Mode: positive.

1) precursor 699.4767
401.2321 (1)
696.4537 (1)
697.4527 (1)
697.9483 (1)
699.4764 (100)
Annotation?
Ion formula probably C40H68NaO8+. This scan alone may not settle the call. Observed at 8.6 min.

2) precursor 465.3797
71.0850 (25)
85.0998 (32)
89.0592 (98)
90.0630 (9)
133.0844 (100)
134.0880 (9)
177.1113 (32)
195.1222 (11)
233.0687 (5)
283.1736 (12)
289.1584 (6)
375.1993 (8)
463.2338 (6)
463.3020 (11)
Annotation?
Tentatively CCCCCCCCCCCCCOCCOCCOCCOCCOCCOCCO or a related isomer (C25H52O7, [M+H]+). Observed at 7.0 min.
Structure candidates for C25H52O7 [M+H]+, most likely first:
  CCCCCCCCCCCCCOCCOCCOCCOCCOCCOCCO, p=42%
  CC(C)CCCCCCCCCCOCCOCCOCCOCCOCCOCCO, p=5%
  not listed, p=53%
Fragment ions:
  m/z 283.1736 C12H27O7+
  m/z 195.1222 C8H19O5+
  m/z 85.0998 C6H13+
  m/z 71.0850 C5H11+

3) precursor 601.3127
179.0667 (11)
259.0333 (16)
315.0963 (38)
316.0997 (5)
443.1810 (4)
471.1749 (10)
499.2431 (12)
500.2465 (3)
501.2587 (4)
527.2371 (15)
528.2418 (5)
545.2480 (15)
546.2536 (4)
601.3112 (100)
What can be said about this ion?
Ion C28H51NaO10P+, likely [M+Na]+ of C28H51O10P; structure open. Observed at 7.8 min.
Fragment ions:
  m/z 601.3112 C28H51NaO10P+ (precursor)
  m/z 545.2480 C24H43NaO10P+
  m/z 527.2371 C24H41NaO9P+
  m/z 471.1749 C20H33NaO9P+
  m/z 443.1810 C19H33NaO8P+
  m/z 179.0667 C8H12NaO3+

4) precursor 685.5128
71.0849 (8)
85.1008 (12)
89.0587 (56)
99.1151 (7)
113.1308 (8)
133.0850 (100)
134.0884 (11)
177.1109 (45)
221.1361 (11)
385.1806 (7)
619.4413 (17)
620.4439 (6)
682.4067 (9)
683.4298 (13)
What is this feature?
Ion C35H73O12+, likely [M+H]+ of C35H72O12; structure open. Observed at 6.9 min.
Structure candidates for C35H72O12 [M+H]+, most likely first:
  CCCCCCCCCCCCCOCCOCCOCCOCCOCCOCCOCCOCCOCCOCCOCCO, p=42%
  CC(C)CCCCCCCCCCOCCOCCOCCOCCOCCOCCOCCOCCOCCOCCOCCO, p=5%
  not listed, p=53%
Fragment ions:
  m/z 619.4413 C33H63O10+
  m/z 221.1361 C10H21O5+
  m/z 177.1109 C8H17O4+
  m/z 133.0850 C6H13O3+
  m/z 113.1308 C8H17+
  m/z 99.1151 C7H15+
  m/z 89.0587 C4H9O2+
  m/z 85.1008 C6H13+
  m/z 71.0849 C5H11+

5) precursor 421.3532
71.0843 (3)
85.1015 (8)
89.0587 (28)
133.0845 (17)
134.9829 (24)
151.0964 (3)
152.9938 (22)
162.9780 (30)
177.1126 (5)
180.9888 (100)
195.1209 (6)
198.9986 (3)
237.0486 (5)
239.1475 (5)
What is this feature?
Ion formula probably C23H49O6+. Much of the strong signal is not assigned to this ion. Observed at 7.1 min.

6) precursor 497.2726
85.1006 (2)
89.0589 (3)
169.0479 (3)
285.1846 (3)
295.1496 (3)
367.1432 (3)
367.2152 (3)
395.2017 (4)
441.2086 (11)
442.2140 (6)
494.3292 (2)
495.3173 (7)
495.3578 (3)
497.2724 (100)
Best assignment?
Ion C24H42NaO9+, likely [M+Na]+ of C24H42O9; structure open. This ion alone may not settle the call. Observed at 7.3 min.
Fragment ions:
  m/z 497.2724 C24H42NaO9+ (precursor)
  m/z 441.2086 C20H34NaO9+
  m/z 395.2017 C19H32NaO7+
  m/z 367.2152 C20H31O6+
  m/z 295.1496 C14H24NaO5+
  m/z 285.1846 C17H26NaO2+
  m/z 89.0589 C4H9O2+
  m/z 85.1006 C6H13+

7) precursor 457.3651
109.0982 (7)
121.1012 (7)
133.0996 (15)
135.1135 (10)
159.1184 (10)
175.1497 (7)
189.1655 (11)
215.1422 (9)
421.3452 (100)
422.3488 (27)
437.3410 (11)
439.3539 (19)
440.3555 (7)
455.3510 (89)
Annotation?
Ion formula probably C30H49O3+. This scan alone may not settle the call. Observed at 7.7 min.
Fragment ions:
  m/z 439.3539 C30H47O2+
  m/z 421.3452 C30H45O+
  m/z 215.1422 C15H19O+
  m/z 189.1655 C14H21+
  m/z 175.1497 C13H19+
  m/z 159.1184 C12H15+
  m/z 133.0996 C10H13+
  m/z 121.1012 C9H13+

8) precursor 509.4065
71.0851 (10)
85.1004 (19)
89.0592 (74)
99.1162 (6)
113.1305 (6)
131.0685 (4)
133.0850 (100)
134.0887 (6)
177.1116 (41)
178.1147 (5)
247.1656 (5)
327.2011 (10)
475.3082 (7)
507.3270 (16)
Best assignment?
Ion formula probably C27H57O8+. Observed at 6.9 min.
Structure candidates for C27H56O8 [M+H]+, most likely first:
  CCCCCCCCCCCCCOCCOCCOCCOCCOCCOCCOCCO, p=21%
  CC(C)CCCCCCCCCCOCCOCCOCCOCCOCCOCCOCCO, p=4%
  not listed, p=75%
Fragment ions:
  m/z 327.2011 C14H31O8+
  m/z 99.1162 C7H15+
  m/z 85.1004 C6H13+
  m/z 71.0851 C5H11+

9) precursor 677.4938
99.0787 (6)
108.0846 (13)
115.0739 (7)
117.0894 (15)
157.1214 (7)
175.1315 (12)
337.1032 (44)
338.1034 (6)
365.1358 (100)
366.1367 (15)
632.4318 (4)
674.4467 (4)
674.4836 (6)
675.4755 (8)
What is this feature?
Ion formula probably C40H69O8+. This ion alone may not settle the call. Observed at 8.6 min.

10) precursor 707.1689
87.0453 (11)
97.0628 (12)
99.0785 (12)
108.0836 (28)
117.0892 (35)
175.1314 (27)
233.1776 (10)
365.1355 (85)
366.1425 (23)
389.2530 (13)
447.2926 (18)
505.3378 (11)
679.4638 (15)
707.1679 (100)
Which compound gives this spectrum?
Reads as siloxane background ion. This scan alone may not settle the call. Observed at 9.3 min.

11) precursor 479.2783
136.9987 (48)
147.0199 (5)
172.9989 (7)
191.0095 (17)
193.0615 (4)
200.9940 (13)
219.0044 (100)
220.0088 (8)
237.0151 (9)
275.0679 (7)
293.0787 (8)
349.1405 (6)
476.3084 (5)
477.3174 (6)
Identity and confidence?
Candidate ion formulas, none certain: C23H44O8P+, score 0.47. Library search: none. Observed at 7.0 min.

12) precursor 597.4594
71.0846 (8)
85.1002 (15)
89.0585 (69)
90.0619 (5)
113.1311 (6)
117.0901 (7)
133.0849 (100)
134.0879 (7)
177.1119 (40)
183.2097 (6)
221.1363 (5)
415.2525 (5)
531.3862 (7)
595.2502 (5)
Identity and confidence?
Ion C31H65O10+, likely [M+H]+ of C31H64O10; structure open. Observed at 7.0 min.
Structure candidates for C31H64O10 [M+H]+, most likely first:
  CCCCCCCCCCCCCOCCOCCOCCOCCOCCOCCOCCOCCOCCO, p=35%
  CCCCCCCCCCC(C)COCCOCCOCCOCCOCCOCCOCCOCCOCCO, p=4%
  CC(C)CCCCCCCCCCOCCOCCOCCOCCOCCOCCOCCOCCOCCO, p=4%
  CCCCCCCC(CCCCC)OCCOCCOCCOCCOCCOCCOCCOCCOCCO, p=3%
  not listed, p=54%
Fragment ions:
  m/z 531.3862 C29H55O8+
  m/z 415.2525 C18H39O10+
  m/z 221.1363 C10H21O5+
  m/z 183.2097 C13H27+
  m/z 177.1119 C8H17O4+
  m/z 133.0849 C6H13O3+
  m/z 117.0901 C6H13O2+
  m/z 113.1311 C8H17+
  m/z 89.0585 C4H9O2+
  m/z 85.1002 C6H13+
  m/z 71.0846 C5H11+

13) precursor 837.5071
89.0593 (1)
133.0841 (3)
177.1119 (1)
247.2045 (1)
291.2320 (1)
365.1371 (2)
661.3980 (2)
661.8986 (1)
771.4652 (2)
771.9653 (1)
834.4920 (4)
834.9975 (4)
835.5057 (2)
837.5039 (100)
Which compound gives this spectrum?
Ion formula probably C38H77O19+. Observed at 6.5 min.

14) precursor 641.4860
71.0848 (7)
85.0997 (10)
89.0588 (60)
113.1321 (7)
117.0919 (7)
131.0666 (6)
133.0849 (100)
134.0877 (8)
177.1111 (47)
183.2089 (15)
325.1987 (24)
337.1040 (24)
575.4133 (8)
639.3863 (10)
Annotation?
Ion C33H69O11+, likely [M+H]+ of C33H68O11; structure open. Likely class: Organooxygen compounds. Observed at 7.1 min.
Structure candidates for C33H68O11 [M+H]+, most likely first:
  C13-Alcohol-10-ethoxylate, CCCCCCCCCCCCCOCCOCCOCCOCCOCCOCCOCCOCCOCCOCCO, p=44%
  CC(C)CCCCCCCCCCOCCOCCOCCOCCOCCOCCOCCOCCOCCOCCO, p=5%
  not listed, p=51%
Fragment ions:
  m/z 575.4133 C31H59O9+
  m/z 183.2089 C13H27+
  m/z 177.1111 C8H17O4+
  m/z 133.0849 C6H13O3+
  m/z 117.0919 C6H13O2+
  m/z 113.1321 C8H17+
  m/z 89.0588 C4H9O2+
  m/z 85.0997 C6H13+
  m/z 71.0848 C5H11+

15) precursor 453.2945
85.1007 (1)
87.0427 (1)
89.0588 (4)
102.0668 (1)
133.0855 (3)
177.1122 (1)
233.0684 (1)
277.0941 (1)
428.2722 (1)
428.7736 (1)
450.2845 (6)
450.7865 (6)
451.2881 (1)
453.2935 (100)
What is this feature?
Fragments with one fitting formula: 89.0588 C4H9O2+, 87.0427 C4H7O2+, 85.1007 C6H13+. Possible markers: 89.0588 (polyethylene glycol unit). Formula: undetermined. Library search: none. Observed at 6.7 min.

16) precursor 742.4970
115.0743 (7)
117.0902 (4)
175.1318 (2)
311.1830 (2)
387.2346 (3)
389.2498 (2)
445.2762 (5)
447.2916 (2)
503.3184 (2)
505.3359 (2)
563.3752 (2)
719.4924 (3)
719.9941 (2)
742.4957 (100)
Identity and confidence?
Candidate ion formulas, none certain: C40H73NO9P+, score 0.10. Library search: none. Observed at 9.2 min.

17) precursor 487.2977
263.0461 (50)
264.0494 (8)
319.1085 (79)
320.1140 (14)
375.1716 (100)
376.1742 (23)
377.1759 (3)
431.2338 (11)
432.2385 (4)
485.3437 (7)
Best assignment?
[M+H]+ of C29H43O4P; best candidate, uncertain: CC(C)(C)c1cc2c(c(C(C)(C)C)c1)OP(=O)(O)Oc1c(cc(C(C)(C)C)cc1C(C)(C)C)C2. Likely class: Organic phosphoric acids and derivatives. Observed at 7.4 min.
Structure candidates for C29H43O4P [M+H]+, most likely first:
  CC(C)(C)c1cc2c(c(C(C)(C)C)c1)OP(=O)(O)Oc1c(cc(C(C)(C)C)cc1C(C)(C)C)C2, p=58%
  not listed, p=42%
Fragment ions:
  m/z 431.2338 C25H36O4P+
  m/z 375.1716 C21H28O4P+
  m/z 319.1085 C17H20O4P+
  m/z 263.0461 C13H12O4P+

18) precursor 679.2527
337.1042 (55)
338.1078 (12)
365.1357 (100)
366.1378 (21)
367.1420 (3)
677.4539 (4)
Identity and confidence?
Candidate ion formulas, none certain: C40H39O10+, score 0.12. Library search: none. Observed at 9.4 min.

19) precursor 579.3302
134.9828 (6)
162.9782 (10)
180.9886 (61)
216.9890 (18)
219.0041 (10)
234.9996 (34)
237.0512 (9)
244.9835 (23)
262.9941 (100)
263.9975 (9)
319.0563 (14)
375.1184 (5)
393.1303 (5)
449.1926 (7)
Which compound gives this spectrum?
Ion C28H52O10P+, likely [M+H]+ of C28H51O10P; structure open. This scan alone may not settle the call. Observed at 7.8 min.
Structure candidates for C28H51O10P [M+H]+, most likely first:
  CCCCOC(=O)CC(C(=O)OCCCC)P(=O)(OCCCC)C(CC(=O)OCCCC)C(=O)OCCCC (in silico), p=13%
  not listed, p=87%
Fragment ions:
  m/z 449.1926 C20H34O9P+
  m/z 393.1303 C16H26O9P+
  m/z 262.9941 C8H8O8P+
  m/z 244.9835 C8H6O7P+
  m/z 237.0512 C8H14O6P+
  m/z 234.9996 C7H8O7P+
  m/z 219.0041 C7H8O6P+
  m/z 216.9890 C7H6O6P+
  m/z 180.9886 C4H6O6P+
  m/z 162.9782 C4H4O5P+
  m/z 134.9828 C3H4O4P+

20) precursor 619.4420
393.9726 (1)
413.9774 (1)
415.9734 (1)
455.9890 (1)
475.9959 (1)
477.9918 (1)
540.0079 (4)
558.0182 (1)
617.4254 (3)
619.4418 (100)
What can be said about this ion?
Ion formula probably C31H64NaO10+. This ion alone may not settle the call. Observed at 6.8 min.

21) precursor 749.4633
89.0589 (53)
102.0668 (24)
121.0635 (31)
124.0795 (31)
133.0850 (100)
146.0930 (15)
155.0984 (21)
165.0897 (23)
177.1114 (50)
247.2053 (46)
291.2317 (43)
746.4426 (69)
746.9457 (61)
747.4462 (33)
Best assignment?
Fragments with one fitting formula: 89.0589 C4H9O2+. Possible markers: 89.0589 (polyethylene glycol unit). Formula: undetermined. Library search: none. Observed at 6.5 min.

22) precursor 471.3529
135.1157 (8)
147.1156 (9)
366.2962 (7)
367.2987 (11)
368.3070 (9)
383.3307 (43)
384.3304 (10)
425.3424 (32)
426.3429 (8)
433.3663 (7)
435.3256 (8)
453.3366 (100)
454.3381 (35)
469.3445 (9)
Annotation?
Ion C30H47O4+, likely [M+H]+ of C30H46O4; structure open. Observed at 7.4 min.
Structure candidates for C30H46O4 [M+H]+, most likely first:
  CC1(C)CCC2(C)CCC3(C)C(=CC4OC(=O)CC5(C)C(C(C)(C)C(=O)O)CCC3(C)C45)C2C1, p=10%
  enoxolone, CC1(C(=O)O)CCC2(C)CCC3(C)C(=CC(=O)C4C5(C)CCC(O)C(C)(C)C5CCC43C)C2C1, p=4%
  not listed, p=86%
Fragment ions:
  m/z 453.3366 C30H45O3+
  m/z 435.3256 C30H43O2+
  m/z 425.3424 C29H45O2+
  m/z 383.3307 C27H43O+
  m/z 367.2987 C26H39O+
  m/z 147.1156 C11H15+
  m/z 135.1157 C10H15+

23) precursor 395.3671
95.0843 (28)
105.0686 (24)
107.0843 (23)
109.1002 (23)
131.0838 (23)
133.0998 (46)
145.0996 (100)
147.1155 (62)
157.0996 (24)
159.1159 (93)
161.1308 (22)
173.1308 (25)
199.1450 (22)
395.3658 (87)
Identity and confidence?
Ion formula probably C29H47+. Observed at 8.9 min.
Structure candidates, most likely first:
  Ikshusterol, CCC(CCC(C)C1CCC2C3C(O)C=C4CC(O)CCC4(C)C3CCC12C)C(C)C as [M+H-2H2O]+, p=19%
  Stigmast-4-ene-3,6-diol, CCC(CCC(C)C1CCC2C3CC(O)C4=CC(O)CCC4(C)C3CCC12C)C(C)C as [M+H-2H2O]+, p=4%
  CCC(CCC(C)C1CCC2C3C=CC4=CC=CCC4(C)C3CCC12C)C(C)C as [M+H]+, p=4%
  not listed, p=73%
Fragment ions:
  m/z 395.3658 C29H47+ (precursor)
  m/z 173.1308 C13H17+
  m/z 159.1159 C12H15+
  m/z 157.0996 C12H13+
  m/z 147.1155 C11H15+
  m/z 145.0996 C11H13+
  m/z 133.0998 C10H13+
  m/z 109.1002 C8H13+
  m/z 107.0843 C8H11+
  m/z 105.0686 C8H9+
  m/z 95.0843 C7H11+

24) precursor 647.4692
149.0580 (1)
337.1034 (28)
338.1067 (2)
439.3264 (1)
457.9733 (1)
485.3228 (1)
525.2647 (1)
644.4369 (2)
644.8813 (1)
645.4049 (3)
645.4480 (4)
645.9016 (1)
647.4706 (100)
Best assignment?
Candidate ion formulas, none certain: C42H63O5+, score 0.18. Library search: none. Observed at 7.4 min.

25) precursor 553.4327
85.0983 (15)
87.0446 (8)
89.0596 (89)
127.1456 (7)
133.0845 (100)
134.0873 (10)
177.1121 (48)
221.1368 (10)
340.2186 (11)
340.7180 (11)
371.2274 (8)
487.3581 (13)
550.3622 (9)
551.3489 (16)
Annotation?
Ion C29H61O9+, likely [M+H]+ of C29H60O9; structure open. Observed at 7.1 min.
Structure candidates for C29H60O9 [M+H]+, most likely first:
  CCCCCCCCCCCC(C)OCCOCCOCCOCCOCCOCCOCCOCCO, p=14%
  CCCCCCCCCCCCCOCCOCCOCCOCCOCCOCCOCCOCCO, p=11%
  not listed, p=75%
Fragment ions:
  m/z 487.3581 C27H51O7+
  m/z 371.2274 C16H35O9+
  m/z 221.1368 C10H21O5+
  m/z 177.1121 C8H17O4+
  m/z 133.0845 C6H13O3+
  m/z 89.0596 C4H9O2+
  m/z 87.0446 C4H7O2+

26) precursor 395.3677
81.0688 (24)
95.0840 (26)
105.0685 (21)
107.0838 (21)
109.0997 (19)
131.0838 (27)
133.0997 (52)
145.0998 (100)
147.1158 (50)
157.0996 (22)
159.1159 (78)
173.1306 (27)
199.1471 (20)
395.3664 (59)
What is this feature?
Ion formula probably C29H47+. Observed at 7.3 min.
Structure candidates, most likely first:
  Ikshusterol, CCC(CCC(C)C1CCC2C3C(O)C=C4CC(O)CCC4(C)C3CCC12C)C(C)C as [M+H-2H2O]+, p=19%
  Stigmast-4-ene-3,6-diol, CCC(CCC(C)C1CCC2C3CC(O)C4=CC(O)CCC4(C)C3CCC12C)C(C)C as [M+H-2H2O]+, p=4%
  CCC(CCC(C)C1CCC2C3C=CC4=CC=CCC4(C)C3CCC12C)C(C)C as [M+H]+, p=4%
  not listed, p=73%
Fragment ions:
  m/z 395.3664 C29H47+ (precursor)
  m/z 199.1471 C15H19+
  m/z 159.1159 C12H15+
  m/z 157.0996 C12H13+
  m/z 147.1158 C11H15+
  m/z 145.0998 C11H13+
  m/z 133.0997 C10H13+
  m/z 131.0838 C10H11+
  m/z 109.0997 C8H13+
  m/z 107.0838 C8H11+
  m/z 105.0685 C8H9+
  m/z 95.0840 C7H11+
  m/z 81.0688 C6H9+

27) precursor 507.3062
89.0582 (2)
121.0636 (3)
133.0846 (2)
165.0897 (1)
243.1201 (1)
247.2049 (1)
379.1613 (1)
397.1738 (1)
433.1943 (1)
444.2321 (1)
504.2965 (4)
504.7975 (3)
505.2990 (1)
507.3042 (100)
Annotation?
Fragments with one fitting formula: 89.0582 C4H9O2+. Possible markers: 89.0582 (polyethylene glycol unit). Formula: undetermined. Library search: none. Observed at 6.6 min.

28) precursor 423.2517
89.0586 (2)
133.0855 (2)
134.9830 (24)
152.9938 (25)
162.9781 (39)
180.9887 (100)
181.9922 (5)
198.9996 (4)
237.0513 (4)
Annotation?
[M+H]+ of C20H39O7P; best candidate, uncertain: dibutyl 2-dibutoxyphosphorylbutanedioate, CCCCOC(=O)CC(C(=O)OCCCC)P(=O)(OCCCC)OCCCC. This scan alone may not settle the call. Observed at 7.1 min.
Structure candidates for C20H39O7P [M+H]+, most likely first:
  dibutyl 2-dibutoxyphosphorylbutanedioate, CCCCOC(=O)CC(C(=O)OCCCC)P(=O)(OCCCC)OCCCC, p=58%
  not listed, p=42%
Fragment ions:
  m/z 198.9996 C4H8O7P+
  m/z 180.9887 C4H6O6P+
  m/z 162.9781 C4H4O5P+
  m/z 152.9938 C3H6O5P+
  m/z 134.9830 C3H4O4P+

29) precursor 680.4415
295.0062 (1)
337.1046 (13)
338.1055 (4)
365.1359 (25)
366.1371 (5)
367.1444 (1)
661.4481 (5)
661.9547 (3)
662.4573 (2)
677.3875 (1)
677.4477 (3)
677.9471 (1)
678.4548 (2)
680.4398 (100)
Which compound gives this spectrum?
Candidate ion formulas, none certain: C37H62NO10+, score 0.11. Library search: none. Observed at 8.8 min.

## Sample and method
Organism: Homo sapiens
Instrument: maXis
Study design: Pregnant participants took a probiotic supplement intended to promote a vaginal microbiome associated with lower risk of spontaneous preterm birth. Vaginal swabs, rectal swabs and urine were collected before and after supplementation and profiled by untargeted LC-MS/MS.
Treatment: after probiotic supplement
Method: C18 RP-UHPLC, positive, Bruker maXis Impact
Clinical group: pregnant
Material: rectal swab
Data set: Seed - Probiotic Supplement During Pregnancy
